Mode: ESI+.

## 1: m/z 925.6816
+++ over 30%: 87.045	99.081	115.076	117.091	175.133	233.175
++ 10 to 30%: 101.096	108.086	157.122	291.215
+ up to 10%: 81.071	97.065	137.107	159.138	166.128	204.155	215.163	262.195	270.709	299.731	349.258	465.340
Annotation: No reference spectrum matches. No formula scored well. Low-mass fragments fit 159.138 C9H19O2+, 117.091 C6H13O2+, 115.076 C6H11O2+, 101.096 C6H13O+, 99.081 C6H11O+, 97.065 C6H9O+, 87.045 C4H7O2+, 81.071 C6H9+. Retention time: 11.4 min.

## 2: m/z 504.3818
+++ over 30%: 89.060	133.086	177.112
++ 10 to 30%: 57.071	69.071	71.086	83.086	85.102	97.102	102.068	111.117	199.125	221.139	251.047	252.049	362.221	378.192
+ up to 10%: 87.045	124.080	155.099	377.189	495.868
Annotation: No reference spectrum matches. No formula scored well. Low-mass fragments fit 133.086 C6H13O3+, 111.117 C8H15+, 97.102 C7H13+, 89.060 C4H9O2+, 87.045 C4H7O2+, 85.102 C6H13+, 83.086 C6H11+, 71.086 C5H11+, 69.071 C5H9+. Retention time: 11.5 min.

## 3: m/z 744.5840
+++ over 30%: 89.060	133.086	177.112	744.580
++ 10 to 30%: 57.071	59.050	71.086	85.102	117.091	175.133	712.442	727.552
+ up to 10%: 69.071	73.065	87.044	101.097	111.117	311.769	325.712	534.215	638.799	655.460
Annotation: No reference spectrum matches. No formula scored well. Low-mass fragments fit 133.086 C6H13O3+, 117.091 C6H13O2+, 101.097 C6H13O+, 89.060 C4H9O2+, 87.044 C4H7O2+, 85.102 C6H13+, 73.065 C4H9O+, 71.086 C5H11+, 69.071 C5H9+. Retention time: 11.6 min.

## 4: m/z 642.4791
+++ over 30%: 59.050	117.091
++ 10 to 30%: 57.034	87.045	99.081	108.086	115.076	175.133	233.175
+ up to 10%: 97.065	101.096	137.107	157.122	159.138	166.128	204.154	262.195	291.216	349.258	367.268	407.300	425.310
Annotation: C32H68NO11+; most likely C32H64O11 as [M+NH4]+. No structure assigned. (p = 0.76). Retention time: 11.6 min.
Peak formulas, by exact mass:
m/z 57.034 C3H5O+
m/z 59.050 C3H7O+
m/z 87.045 C4H7O2+
m/z 99.081 C6H11O+
m/z 101.096 C6H13O+
m/z 115.076 C6H11O2+
m/z 117.091 C6H13O2+
m/z 157.122 C9H17O2+
m/z 175.133 C9H19O3+

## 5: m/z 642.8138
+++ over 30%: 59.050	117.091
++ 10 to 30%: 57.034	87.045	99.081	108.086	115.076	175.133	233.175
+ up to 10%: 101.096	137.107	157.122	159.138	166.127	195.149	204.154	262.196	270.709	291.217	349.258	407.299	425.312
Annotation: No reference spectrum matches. No formula scored well. Low-mass fragments fit 117.091 C6H13O2+, 115.076 C6H11O2+, 101.096 C6H13O+, 99.081 C6H11O+, 87.045 C4H7O2+. Retention time: 11.6 min.

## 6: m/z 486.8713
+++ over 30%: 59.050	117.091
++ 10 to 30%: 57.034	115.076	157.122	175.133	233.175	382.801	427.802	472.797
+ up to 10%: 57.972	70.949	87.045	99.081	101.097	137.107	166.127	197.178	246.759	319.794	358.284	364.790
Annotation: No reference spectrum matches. No formula scored well. Low-mass fragments fit 117.091 C6H13O2+, 115.076 C6H11O2+, 101.097 C6H13O+, 99.081 C6H11O+, 87.045 C4H7O2+. Retention time: 11.6 min.

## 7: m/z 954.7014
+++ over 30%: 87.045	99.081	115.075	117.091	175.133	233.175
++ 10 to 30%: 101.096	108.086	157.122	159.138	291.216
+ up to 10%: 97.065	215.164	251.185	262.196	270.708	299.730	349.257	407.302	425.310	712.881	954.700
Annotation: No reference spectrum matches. No formula scored well. Low-mass fragments fit 117.091 C6H13O2+, 115.075 C6H11O2+, 101.096 C6H13O+, 99.081 C6H11O+, 97.065 C6H9O+, 87.045 C4H7O2+. Retention time: 11.6 min.

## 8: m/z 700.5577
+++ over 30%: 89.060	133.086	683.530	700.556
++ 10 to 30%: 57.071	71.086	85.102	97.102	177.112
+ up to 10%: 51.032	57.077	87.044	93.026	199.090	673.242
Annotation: Tentatively CCCCCCCCCCCCCCCCOCCOCCOCCOCCOCCOCCOCCOCCOCCOCCO or a related isomer (C36H74O11, [M+NH4]+). (p = 0.50). Retention time: 11.6 min.
Structure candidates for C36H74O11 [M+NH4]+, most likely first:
CCCCCCCCCCCCCCCCOCCOCCOCCOCCOCCOCCOCCOCCOCCOCCO (0.50)
other (0.50)
Peak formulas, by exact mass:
m/z 57.071 C4H9+
m/z 71.086 C5H11+
m/z 85.102 C6H13+
m/z 87.044 C4H7O2+
m/z 89.060 C4H9O2+
m/z 97.102 C7H13+
m/z 133.086 C6H13O3+
m/z 177.112 C8H17O4+
m/z 700.556 C36H78NO11+ (precursor)

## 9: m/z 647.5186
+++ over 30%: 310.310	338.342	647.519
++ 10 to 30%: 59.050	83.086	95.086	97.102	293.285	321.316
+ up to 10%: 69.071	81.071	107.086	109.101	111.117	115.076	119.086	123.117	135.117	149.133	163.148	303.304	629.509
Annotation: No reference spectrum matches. No formula scored well. Low-mass fragments fit 149.133 C11H17+, 123.117 C9H15+, 119.086 C9H11+, 115.076 C6H11O2+, 111.117 C8H15+, 109.101 C8H13+, 107.086 C8H11+, 97.102 C7H13+, 95.086 C7H11+, 83.086 C6H11+, 81.071 C6H9+, 69.071 C5H9+. Retention time: 11.8 min.

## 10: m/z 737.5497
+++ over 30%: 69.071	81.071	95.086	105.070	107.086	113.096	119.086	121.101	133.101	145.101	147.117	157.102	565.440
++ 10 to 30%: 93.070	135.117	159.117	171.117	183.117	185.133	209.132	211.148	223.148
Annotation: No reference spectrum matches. No formula scored well. Low-mass fragments fit 171.117 C13H15+, 157.102 C12H13+, 147.117 C11H15+, 145.101 C11H13+, 133.101 C10H13+, 121.101 C9H13+, 119.086 C9H11+, 113.096 C7H13O+, 107.086 C8H11+, 105.070 C8H9+, 95.086 C7H11+, 93.070 C7H9+, 81.071 C6H9+, 69.071 C5H9+. Retention time: 11.8 min.

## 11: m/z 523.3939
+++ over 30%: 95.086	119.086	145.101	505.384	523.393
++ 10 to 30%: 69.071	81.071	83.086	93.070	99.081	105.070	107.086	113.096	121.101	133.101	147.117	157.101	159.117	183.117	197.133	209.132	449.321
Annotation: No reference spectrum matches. No formula scored well. Mass differences fit H2O to 505.384. Low-mass fragments fit 159.117 C12H15+, 121.101 C9H13+, 119.086 C9H11+, 113.096 C7H13O+, 107.086 C8H11+, 105.070 C8H9+, 99.081 C6H11O+, 95.086 C7H11+, 93.070 C7H9+, 83.086 C6H11+, 81.071 C6H9+, 69.071 C5H9+. Retention time: 11.8 min.

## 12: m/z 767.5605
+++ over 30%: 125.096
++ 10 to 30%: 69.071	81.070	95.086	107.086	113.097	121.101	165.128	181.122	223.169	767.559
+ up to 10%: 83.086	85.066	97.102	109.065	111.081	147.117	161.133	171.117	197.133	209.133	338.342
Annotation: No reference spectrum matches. No formula scored well. Low-mass fragments fit 165.128 C11H17O+, 161.133 C12H17+, 125.096 C8H13O+, 113.097 C7H13O+, 111.081 C7H11O+, 109.065 C7H9O+, 107.086 C8H11+, 97.102 C7H13+, 95.086 C7H11+, 85.066 C5H9O+, 83.086 C6H11+, 81.070 C6H9+. Retention time: 11.8 min.

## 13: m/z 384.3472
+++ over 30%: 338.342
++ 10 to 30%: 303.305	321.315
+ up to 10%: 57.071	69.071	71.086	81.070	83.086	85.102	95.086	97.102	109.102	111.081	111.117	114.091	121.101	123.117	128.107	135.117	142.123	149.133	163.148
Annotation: Ion formula C23H46NO3+; adduct and structure open. Retention time: 11.8 min.

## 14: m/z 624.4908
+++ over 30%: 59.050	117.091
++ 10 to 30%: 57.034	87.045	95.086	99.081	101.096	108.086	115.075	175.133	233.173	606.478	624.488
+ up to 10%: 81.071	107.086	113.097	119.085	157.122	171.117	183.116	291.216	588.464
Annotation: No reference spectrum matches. No formula scored well. Low-mass fragments fit 119.085 C9H11+, 117.091 C6H13O2+, 115.075 C6H11O2+, 113.097 C7H13O+, 107.086 C8H11+, 101.096 C6H13O+, 99.081 C6H11O+, 95.086 C7H11+, 87.045 C4H7O2+, 81.071 C6H9+. Retention time: 11.8 min.

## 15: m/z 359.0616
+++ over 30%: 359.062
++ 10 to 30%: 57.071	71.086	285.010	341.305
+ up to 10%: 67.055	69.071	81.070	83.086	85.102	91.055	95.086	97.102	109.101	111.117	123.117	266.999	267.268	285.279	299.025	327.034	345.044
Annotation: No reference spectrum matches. No formula scored well. Low-mass fragments fit 123.117 C9H15+, 111.117 C8H15+, 109.101 C8H13+, 97.102 C7H13+, 95.086 C7H11+, 91.055 C7H7+, 85.102 C6H13+, 83.086 C6H11+, 81.070 C6H9+, 71.086 C5H11+, 69.071 C5H9+, 67.055 C5H7+. Retention time: 11.8 min.

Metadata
Source: Natronolimnobius baerhuensis
MS platform: Q Exactive
This injection: material: archaeal cells, intact polar lipids; strain: JCM 12253
Title: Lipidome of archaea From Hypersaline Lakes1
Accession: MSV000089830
